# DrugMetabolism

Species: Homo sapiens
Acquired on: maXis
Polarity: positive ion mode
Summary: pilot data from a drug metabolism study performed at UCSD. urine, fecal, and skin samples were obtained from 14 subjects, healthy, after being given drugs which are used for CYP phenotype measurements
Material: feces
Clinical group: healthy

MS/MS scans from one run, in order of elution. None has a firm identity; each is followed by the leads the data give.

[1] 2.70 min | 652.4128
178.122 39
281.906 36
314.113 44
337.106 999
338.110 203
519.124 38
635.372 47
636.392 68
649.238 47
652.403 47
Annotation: Best ion formula, uncertain: C28H62NO15+. This scan alone may not settle the call.

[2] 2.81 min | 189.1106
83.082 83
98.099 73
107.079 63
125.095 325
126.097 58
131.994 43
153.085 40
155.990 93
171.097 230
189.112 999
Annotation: Ion C9H17O4+, likely [M+H]+ of C9H16O4; structure open.

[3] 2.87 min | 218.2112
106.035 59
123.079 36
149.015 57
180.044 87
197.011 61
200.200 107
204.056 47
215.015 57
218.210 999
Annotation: Best ion formula, uncertain: C12H28NO2+.

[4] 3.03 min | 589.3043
277.104 119 C15H17O5+
343.164 999 C19H23N2O4+
344.170 209
434.806 112
450.091 95
466.233 97
467.249 109 C27H35N2O5+
468.257 117
586.062 143
589.299 603 C33H41N4O6+ (precursor)
Annotation: Best ion formula, uncertain: C33H41N4O6+. Estimated probability 0.56.
Chance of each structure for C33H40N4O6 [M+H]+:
C=CC1=C(C)C(CC2=NC(=Cc3[nH]c(CC4NC(=O)C(C)=C4CC)c(C)c3CCC(=O)O)C(CCC(=O)O)=C2C)NC1=O 39%
not listed 61%

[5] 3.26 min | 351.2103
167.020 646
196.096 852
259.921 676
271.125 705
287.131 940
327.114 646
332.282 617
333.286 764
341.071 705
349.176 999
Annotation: Best ion formula, uncertain: C18H32NaO5+. This scan alone may not settle the call.

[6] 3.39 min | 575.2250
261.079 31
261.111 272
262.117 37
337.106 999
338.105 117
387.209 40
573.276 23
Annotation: Best ion formula, uncertain: C31H36NaO9+. Estimated probability 0.60.

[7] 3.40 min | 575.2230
240.909 23
261.108 270 C13H18NaO4+
337.105 999
338.110 161
381.194 27
406.183 24
409.205 24
446.915 24
474.990 33
484.855 54
Annotation: Best ion formula, uncertain: C31H36NaO9+. Estimated probability 0.60.

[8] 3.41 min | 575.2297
216.986 25
261.109 498
262.113 51
263.114 28
337.105 999
338.113 268
339.109 48 C16H19O8+
395.664 24
439.765 24
542.080 22
Annotation: Best ion formula, uncertain: C31H36NaO9+. Estimated probability 0.60.

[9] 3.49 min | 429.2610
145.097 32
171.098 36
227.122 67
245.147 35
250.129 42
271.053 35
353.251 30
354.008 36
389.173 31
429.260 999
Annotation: The ion is C24H38NaO5+. This ion alone may not settle the call.

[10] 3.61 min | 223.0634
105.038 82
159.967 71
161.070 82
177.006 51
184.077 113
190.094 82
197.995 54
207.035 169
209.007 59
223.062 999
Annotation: Likely siloxane background ion. This scan alone may not settle the call. Estimated probability 0.93.

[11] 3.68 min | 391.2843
205.111 41
213.163 85 C16H21+
245.154 50 C16H21O2+
249.179 52
319.241 46 C24H31+ (loss of H8O4)
337.252 52 C24H33O+ (loss of 3 H2O)
355.263 999 C24H35O2+ (loss of 2 H2O)
356.267 218
373.272 284 C24H37O3+ (loss of H2O)
374.273 75
Annotation: [M+H-H2O]+ of C24H40O5; probably cholic acid, CC(CCC(=O)O)C1CCC2C3C(O)CC4CC(O)CCC4(C)C3CC(O)C12C or a near isomer. Estimated probability 0.73.
Chance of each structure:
cholic acid, CC(CCC(=O)O)C1CCC2C3C(O)CC4CC(O)CCC4(C)C3CC(O)C12C as [M+H-H2O]+ 35%
CC(CCC(=O)O)C1CCC2C3CCC4CC(O)CCC4(C)C34OC4CC12C as [M+H]+ 4%
3beta-Hydroxy-11-oxo-5beta-cholan-24-oic Acid, CC(CCC(=O)O)C1CCC2C3CCC4CC(O)CCC4(C)C3C(=O)CC12C as [M+H]+ 4%
CC(CCC(=O)O)C1CCC2C3C(O)CC4CC(O)CCC4(C)C3C(O)CC12C as [M+H-H2O]+ 4%
3alpha,12alpha,15alpha-Trihydroxy-5beta-cholan-24-oic Acid, CC(CCC(=O)O)C1CC(O)C2C3CCC4CC(O)CCC4(C)C3CC(O)C12C as [M+H-H2O]+ 4%
not listed 49%

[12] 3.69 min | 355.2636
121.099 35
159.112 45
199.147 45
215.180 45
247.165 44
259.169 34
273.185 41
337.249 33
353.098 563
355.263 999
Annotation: The ion is C24H35O2+. May be an in-source fragment.

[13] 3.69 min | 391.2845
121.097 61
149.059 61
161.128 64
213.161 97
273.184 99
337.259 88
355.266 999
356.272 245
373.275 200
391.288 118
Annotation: Ion C24H39O4+, likely [M+H]+ of C24H38O4; structure open.

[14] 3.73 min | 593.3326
180.099 576
301.154 437
303.171 999
304.174 193
343.164 180
353.101 64 C20H17O6+
468.245 176 C26H34N3O5+
591.292 87
591.330 93
593.333 250
Annotation: Ion C33H45N4O6+, likely [M+H]+ of C33H44N4O6; structure open. Likely class: Tetrapyrroles and derivatives. Estimated probability 0.88.
Chance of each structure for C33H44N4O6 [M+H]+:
Urobilinogen, CCC1=C(C)C(Cc2[nH]c(Cc3[nH]c(CC4NC(=O)C(C)=C4CC)c(C)c3CCC(=O)O)c(CCC(=O)O)c2C)NC1=O 46%
CCC1=C(C)C(Cc2[nH]c(Cc3[nH]c(CC4NC(=O)C(CC)=C4C)c(C)c3CCC(=O)O)c(CCC(=O)O)c2C)NC1=O 4%
CCC1=C(C)C(Cc2[nH]c(Cc3[nH]c(C=C4NC(=O)C(C)C4CC)c(C)c3CCC(=O)O)c(CCC(=O)O)c2C)NC1=O 4%
not listed 46%

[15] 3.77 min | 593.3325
180.101 322 C10H14NO2+
181.104 88
303.172 999
304.171 254
343.161 122
353.942 84
468.252 170 C31H34NO3+
469.251 64 C30H33N2O3+
533.253 48
593.339 115
Annotation: Ion C33H45N4O6+, likely [M+H]+ of C33H44N4O6; structure open. Likely class: Tetrapyrroles and derivatives. Estimated probability 0.88.
Chance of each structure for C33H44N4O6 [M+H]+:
Urobilinogen, CCC1=C(C)C(Cc2[nH]c(Cc3[nH]c(CC4NC(=O)C(C)=C4CC)c(C)c3CCC(=O)O)c(CCC(=O)O)c2C)NC1=O 46%
not listed 54%

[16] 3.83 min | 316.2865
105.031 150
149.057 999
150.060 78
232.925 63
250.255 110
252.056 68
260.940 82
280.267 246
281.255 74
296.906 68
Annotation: Best ion formula, uncertain: C18H38NO3+. This scan alone may not settle the call. Some main peaks are unassigned, so the spectrum may be mixed.

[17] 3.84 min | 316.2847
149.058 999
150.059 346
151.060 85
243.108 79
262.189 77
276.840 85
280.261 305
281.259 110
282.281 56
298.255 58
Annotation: Best ion formula, uncertain: C18H38NO3+. Some main peaks are unassigned, so the spectrum may be mixed.

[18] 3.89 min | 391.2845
95.081 91
165.129 82
179.069 74 C10H11O3+
247.169 94 C16H23O2+
319.249 206
337.256 284
355.261 999 C24H35O2+ (loss of 2 H2O)
356.267 443
373.273 554 C24H37O3+ (loss of H2O)
391.286 94 C24H39O4+ (precursor)
Annotation: Ion C24H39O4+, likely [M+H]+ of C24H38O4; structure open. Likely class: Steroids and steroid derivatives. Estimated probability 0.79.

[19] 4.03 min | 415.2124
119.083 999 C9H11+
135.078 330
137.055 91
147.057 82
238.112 85
249.127 91 C18H17O+
292.276 79
393.113 103
413.294 103
415.212 127 C24H31O6+ (precursor)
Annotation: Ion C24H31O6+, likely [M+H]+ of C24H30O6; structure open. This scan alone may not settle the call. Estimated probability 0.78.

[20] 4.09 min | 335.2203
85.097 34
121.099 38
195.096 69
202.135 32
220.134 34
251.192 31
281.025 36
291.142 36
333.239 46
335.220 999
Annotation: Best ion formula, uncertain: C18H32NaO4+. This scan alone may not settle the call.

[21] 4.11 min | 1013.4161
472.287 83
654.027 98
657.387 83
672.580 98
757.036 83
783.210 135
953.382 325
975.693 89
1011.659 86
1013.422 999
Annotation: Best ion formula, uncertain: C46H70NaO23+. This scan alone may not settle the call.

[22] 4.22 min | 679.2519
175.125 70
271.076 79
295.154 83 C16H23O5+
337.109 500
338.105 90
365.137 999
366.138 171
383.181 65
436.266 63
677.445 99
Annotation: Best ion formula, uncertain: C38H40NaO10+. This ion alone may not settle the call. Estimated probability 0.53.

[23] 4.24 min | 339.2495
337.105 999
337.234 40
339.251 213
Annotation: Best ion formula, uncertain: C18H36NaO4+. This scan alone may not settle the call. Some main peaks are unassigned, so the spectrum may be mixed.

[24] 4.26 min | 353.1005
233.077 999 C11H14NaO4+
234.086 48
342.198 23
353.099 523 C18H18NaO6+ (precursor)
Annotation: Ion C18H18NaO6+, likely [M+Na]+ of C18H18O6; structure open. This scan alone may not settle the call. Estimated probability 0.91.
Chance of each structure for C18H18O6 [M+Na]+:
4-(2-hydroxybenzoyl)oxybutyl 2-hydroxybenzoate, O=C(OCCCCOC(=O)c1ccccc1O)c1ccccc1O (in silico) 14%
3-(2-hydroxybenzoyl)oxybutyl 2-hydroxybenzoate, CC(CCOC(=O)c1ccccc1O)OC(=O)c1ccccc1O 5%
not listed 81%

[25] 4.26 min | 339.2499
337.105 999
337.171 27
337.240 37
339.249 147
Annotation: Best ion formula, uncertain: C18H36NaO4+. This scan alone may not settle the call. Some main peaks are unassigned, so the spectrum may be mixed.

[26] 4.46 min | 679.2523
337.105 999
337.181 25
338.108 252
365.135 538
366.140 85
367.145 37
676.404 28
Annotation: Best ion formula, uncertain: C38H40NaO10+. This ion alone may not settle the call. Estimated probability 0.54.

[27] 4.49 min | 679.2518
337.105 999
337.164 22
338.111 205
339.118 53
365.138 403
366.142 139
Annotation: Best ion formula, uncertain: C38H40NaO10+. This ion alone may not settle the call. Estimated probability 0.61.

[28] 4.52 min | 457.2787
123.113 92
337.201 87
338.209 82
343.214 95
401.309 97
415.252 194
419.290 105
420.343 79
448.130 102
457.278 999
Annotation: Best ion formula, uncertain: C22H42NaO8+. This ion alone may not settle the call.

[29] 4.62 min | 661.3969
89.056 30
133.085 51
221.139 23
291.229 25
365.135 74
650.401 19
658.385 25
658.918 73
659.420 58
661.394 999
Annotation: Best ion formula, uncertain: C30H61O15+.

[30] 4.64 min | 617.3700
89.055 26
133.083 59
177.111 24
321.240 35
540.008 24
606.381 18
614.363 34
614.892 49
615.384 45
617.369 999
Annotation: Best ion formula, uncertain: C28H57O14+. This scan alone may not settle the call.
